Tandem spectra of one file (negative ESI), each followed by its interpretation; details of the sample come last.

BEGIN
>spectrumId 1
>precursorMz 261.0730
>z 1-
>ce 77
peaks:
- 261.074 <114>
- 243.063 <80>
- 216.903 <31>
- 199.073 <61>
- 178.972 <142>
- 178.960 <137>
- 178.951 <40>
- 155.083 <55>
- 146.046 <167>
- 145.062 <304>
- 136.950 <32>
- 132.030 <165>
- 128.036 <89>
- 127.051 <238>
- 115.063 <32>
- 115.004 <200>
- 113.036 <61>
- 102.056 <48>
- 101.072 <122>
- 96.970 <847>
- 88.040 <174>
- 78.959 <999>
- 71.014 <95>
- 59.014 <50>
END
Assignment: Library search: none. Formula: undetermined. Losses from the precursor: C5H7NO3 to 132.030. Small ions: 155.083 C7H11N2O2-, 146.046 C5H8NO4-, 145.062 C5H9N2O3-, 128.036 C5H6NO3-, 127.051 C5H7N2O2-, 115.004 C4H3O4-, 113.036 C4H5N2O2-, 101.072 C4H9N2O-, 88.040 C3H6NO2-, 71.014 C3H3O2-. Retention 8.1 min.

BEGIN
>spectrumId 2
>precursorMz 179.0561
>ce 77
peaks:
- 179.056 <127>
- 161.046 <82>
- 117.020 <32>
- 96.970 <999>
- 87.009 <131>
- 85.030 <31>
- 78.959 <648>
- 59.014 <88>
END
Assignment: Composition C6H11O6-; not identified further. Much of the strong signal is not assigned to this ion. The spectrum may be mixed. Retention 8.1 min.

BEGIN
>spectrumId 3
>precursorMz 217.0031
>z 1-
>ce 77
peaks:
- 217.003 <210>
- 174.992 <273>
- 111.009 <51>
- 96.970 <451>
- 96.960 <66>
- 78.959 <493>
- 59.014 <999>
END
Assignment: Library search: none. Formula candidates: C4H11O6P2- (60% of fragment height). Losses from the precursor: C2H2O to 174.992. Small ions: 111.009 C5H3O3-, 59.014 C2H3O2-. Retention 8.1 min.

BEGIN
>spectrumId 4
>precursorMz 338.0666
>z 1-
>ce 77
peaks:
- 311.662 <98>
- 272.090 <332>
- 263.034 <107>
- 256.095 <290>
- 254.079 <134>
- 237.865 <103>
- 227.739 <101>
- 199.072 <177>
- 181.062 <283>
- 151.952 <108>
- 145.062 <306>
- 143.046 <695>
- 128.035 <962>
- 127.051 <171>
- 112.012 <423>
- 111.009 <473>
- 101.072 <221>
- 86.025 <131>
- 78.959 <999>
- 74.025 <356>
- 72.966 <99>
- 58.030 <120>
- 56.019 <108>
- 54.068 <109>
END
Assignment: Composition C10H16N3O8S-; not identified further. Class: Carboxylic acids and derivatives. A better scan would help confirm this. Confidence 0.94. Retention 8.1 min.
Peak formulas, by exact mass: 263.034 C8H11N2O6S- loss of C2H5NO2 | 256.095 C10H14N3O5- loss of H2O3S | 199.072 C8H11N2O4- loss of C2H5NO4S | 181.062 C8H9N2O3- loss of C2H7NO5S | 145.062 C5H9N2O3- loss of C5H7NO5S | 143.046 C5H7N2O3- loss of C5H9NO5S | 128.035 C5H6NO3- | 127.051 C5H7N2O2- | 111.009 C5H3O3- | 101.072 C4H9N2O- | 86.025 C3H4NO2- | 74.025 C2H4NO2- | 58.030 C2H4NO-

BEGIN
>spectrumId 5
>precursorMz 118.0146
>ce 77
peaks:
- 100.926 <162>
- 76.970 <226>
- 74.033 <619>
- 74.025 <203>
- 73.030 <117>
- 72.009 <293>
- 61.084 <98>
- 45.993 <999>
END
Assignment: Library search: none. Formula: undetermined. Losses from the precursor: CO2 to 74.025, CH2O2 to 72.009. Small ions: 74.025 C2H4NO2-, 72.009 C2H2NO2-. Commonly read as 74.025 (glycinate), though other structures fit. Retention 8.1 min.

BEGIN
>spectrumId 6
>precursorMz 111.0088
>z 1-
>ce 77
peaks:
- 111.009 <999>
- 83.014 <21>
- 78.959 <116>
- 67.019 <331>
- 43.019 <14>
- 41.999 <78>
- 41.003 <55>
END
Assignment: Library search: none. Formula: undetermined. Losses from the precursor: CO2 to 67.019. Small ions: 83.014 C4H3O2-, 67.019 C4H3O-, 41.003 C2HO-. Retention 8.2 min.

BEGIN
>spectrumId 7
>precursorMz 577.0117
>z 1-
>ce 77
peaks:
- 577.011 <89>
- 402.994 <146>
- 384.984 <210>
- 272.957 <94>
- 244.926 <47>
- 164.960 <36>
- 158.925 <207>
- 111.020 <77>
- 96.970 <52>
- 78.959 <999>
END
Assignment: C15H19N2O18P2-; most likely C15H20N2O18P2 as [M-H]-. No structure assigned. Class: Pyrimidine nucleotides. Confidence 0.90. Retention 8.2 min.
Peak formulas, by exact mass: 577.011 C15H19N2O18P2- precursor | 402.994 C9H13N2O12P2- loss of C6H6O6 | 384.984 C9H11N2O11P2- loss of C6H8O7 | 272.957 C5H7O9P2- | 244.926 C3H3O9P2- | 111.020 C4H3N2O2- | 96.970 H2O4P- | 78.959 O3P-

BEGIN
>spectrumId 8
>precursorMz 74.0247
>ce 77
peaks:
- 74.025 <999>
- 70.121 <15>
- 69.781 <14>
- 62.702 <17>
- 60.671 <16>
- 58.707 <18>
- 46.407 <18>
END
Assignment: Ion formula probably C2H4NO2-. A better scan would help confirm this. Retention 8.2 min.

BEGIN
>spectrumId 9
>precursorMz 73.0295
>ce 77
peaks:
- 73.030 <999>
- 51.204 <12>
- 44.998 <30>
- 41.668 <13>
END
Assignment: Composition C3H5O2-; not identified further. A better scan would help confirm this. Confidence 0.98. Retention 8.2 min.
Peak formulas, by exact mass: 73.030 C3H5O2- precursor | 44.998 CHO2- loss of C2H4
Chance of each structure: propionate, CCC(=O)O as [M-H]- (0.11) | Hydroxyacetone, CC(=O)CO as [M-H]- (0.05) | Methyl acetate, COC(C)=O as [M-H]- (0.03) | Glycerol, OCC(O)CO as [M-H-H2O]- (0.03) | something else (0.78)

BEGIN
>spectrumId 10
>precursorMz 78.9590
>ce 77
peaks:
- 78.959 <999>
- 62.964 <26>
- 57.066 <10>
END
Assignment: Reads as inorganic or metal-containing ion. A better scan would help confirm this. Confidence 0.78. Retention 8.2 min.

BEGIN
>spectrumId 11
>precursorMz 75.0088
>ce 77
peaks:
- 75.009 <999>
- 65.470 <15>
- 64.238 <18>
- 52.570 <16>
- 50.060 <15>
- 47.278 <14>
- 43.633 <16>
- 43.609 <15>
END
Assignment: Composition C2H3O3-; not identified further. A better scan would help confirm this. Retention 8.3 min.

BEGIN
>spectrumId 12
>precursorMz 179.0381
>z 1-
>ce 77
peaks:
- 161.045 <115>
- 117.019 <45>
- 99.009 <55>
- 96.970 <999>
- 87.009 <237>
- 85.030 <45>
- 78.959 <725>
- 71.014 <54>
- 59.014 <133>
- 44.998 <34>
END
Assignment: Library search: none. Formula: undetermined. Small ions: 87.009 C3H3O3-, 71.014 C3H3O2-, 59.014 C2H3O2-. The spectrum may be mixed. Retention 8.3 min.

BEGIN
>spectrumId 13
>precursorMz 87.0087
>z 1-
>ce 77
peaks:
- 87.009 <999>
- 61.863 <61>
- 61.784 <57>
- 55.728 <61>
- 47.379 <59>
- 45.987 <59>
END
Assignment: Composition C3H3O3-; not identified further. A better scan would help confirm this. Retention 8.3 min.

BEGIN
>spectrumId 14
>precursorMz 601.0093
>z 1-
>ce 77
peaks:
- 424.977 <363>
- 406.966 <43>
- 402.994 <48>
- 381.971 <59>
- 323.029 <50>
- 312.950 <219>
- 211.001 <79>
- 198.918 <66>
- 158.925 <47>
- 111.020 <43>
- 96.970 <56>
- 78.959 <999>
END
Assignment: [M+Na-2H]- of C15H22N2O18P2; probably Uridine 5'-diphosphoglucuronic acid, O=C(O)C1OC(OP(=O)(O)OP(=O)(O)OCC2OC(n3ccc(=O)[nH]c3=O)C(O)C2O)C(O)C(O)C1O or a near isomer. Class: Pyrimidine nucleotides. This ion alone may not settle the call. Confidence 0.84. Retention 8.3 min.
Peak formulas, by exact mass: 381.971 C8H11NNaO11P2- | 111.020 C4H3N2O2- | 96.970 H2O4P- | 78.959 O3P-

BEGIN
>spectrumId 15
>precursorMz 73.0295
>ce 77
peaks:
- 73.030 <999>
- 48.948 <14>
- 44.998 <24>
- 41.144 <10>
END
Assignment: Composition C3H5O2-; not identified further. A better scan would help confirm this. Confidence 0.98. Retention 8.3 min.
Peak formulas, by exact mass: 73.030 C3H5O2- precursor | 44.998 CHO2- loss of C2H4
Chance of each structure for C3H6O2 [M-H]-: propionate, CCC(=O)O (0.09) | Hydroxyacetone, CC(=O)CO (0.05) | Methyl acetate, COC(C)=O (0.03) | something else (0.83)

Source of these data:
Organism or sample type: Mus musculus
MS platform: Thermo orbitrap exploris 240
Study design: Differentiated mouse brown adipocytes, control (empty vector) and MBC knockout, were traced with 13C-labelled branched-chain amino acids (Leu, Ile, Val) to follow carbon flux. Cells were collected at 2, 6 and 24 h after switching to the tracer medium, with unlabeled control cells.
Sample: time: 24 h; treatment: 13C-labelled BCAA (Leu, Ile, Val) tracer; genotype: control (empty vector); material: differentiated brown adipocytes; Cell
Title: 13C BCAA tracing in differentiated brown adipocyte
